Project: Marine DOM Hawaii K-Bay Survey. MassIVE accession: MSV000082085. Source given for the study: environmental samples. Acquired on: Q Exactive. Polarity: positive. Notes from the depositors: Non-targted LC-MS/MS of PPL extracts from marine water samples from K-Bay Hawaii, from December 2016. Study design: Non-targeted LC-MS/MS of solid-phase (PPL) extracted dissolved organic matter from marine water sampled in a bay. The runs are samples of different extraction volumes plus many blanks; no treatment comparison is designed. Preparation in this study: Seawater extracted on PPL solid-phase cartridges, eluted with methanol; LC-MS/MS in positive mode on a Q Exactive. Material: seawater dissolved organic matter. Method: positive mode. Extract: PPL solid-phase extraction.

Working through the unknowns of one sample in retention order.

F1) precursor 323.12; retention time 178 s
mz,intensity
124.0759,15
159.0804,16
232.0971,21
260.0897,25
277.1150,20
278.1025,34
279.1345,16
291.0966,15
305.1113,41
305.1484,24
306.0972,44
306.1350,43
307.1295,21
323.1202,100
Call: Not annotated.

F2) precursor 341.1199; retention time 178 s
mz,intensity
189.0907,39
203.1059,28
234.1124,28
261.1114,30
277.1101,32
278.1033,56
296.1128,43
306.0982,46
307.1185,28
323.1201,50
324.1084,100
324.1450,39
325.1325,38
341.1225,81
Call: No confident match or formula.

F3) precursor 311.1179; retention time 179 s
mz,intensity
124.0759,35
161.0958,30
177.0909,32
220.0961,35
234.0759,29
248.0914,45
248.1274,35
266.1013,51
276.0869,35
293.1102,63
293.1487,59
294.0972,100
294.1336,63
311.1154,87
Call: No confident match or formula.

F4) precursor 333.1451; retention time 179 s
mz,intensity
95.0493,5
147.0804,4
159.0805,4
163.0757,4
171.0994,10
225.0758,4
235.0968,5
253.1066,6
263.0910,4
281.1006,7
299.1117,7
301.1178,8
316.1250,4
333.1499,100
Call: Unassigned.

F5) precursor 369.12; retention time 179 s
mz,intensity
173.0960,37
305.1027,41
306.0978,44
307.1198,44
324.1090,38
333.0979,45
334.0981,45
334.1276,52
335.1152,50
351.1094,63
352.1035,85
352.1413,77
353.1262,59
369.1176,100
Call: Likely metal adduct ion. Estimated probability 0.56.

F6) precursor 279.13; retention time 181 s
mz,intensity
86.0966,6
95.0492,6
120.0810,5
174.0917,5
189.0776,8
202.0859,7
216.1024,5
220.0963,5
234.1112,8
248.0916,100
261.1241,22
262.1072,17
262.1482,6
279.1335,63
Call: Likely calcium adduct ion: CaC11H27O3S+. Estimated probability 0.53.

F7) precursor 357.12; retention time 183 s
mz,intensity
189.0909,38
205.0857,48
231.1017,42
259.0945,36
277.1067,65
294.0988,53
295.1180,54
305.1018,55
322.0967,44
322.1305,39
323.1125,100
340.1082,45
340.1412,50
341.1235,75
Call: Likely calcium adduct ion: CaC13H23N3O6+. Estimated probability 0.64.

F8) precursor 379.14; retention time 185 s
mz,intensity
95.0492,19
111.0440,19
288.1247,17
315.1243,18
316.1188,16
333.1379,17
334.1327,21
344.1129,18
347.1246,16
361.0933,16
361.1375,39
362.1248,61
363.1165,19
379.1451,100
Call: No confident match or formula.

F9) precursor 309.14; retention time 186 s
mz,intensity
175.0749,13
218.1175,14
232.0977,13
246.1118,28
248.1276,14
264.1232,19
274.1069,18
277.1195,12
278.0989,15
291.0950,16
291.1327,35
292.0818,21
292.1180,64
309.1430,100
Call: Likely calcium adduct ion: CaC12H29O4S+. Estimated probability 0.61.

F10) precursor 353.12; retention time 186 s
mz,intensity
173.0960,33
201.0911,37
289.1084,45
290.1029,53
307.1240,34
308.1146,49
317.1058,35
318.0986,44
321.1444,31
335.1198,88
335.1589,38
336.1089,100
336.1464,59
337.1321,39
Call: Likely calcium adduct ion: CaC15H25N2O3S+. Estimated probability 0.63.

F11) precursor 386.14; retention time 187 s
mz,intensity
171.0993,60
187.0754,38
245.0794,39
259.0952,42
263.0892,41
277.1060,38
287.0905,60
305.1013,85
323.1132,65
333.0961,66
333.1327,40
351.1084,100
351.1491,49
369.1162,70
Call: Likely calcium adduct ion: CaC17H29NO4Cl+. Estimated probability 0.70.

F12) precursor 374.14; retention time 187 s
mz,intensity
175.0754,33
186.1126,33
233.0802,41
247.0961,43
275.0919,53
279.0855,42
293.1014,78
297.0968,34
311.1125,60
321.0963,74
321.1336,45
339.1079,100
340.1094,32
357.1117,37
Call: Likely calcium adduct ion: CaC16H29NO4Cl+. Estimated probability 0.71.

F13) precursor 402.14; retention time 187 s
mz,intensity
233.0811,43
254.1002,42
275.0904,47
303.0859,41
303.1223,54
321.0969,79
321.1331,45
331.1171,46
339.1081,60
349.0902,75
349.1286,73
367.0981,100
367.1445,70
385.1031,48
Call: Unknown.

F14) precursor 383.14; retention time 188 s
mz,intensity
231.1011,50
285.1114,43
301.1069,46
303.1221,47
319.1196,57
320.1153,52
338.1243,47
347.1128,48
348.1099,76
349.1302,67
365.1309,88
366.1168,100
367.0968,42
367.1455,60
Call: Likely metal adduct ion. Estimated probability 0.67.

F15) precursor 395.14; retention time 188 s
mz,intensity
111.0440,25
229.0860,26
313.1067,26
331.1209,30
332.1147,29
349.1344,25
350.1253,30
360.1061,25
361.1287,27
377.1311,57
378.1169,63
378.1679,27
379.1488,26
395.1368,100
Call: No confident match or formula.
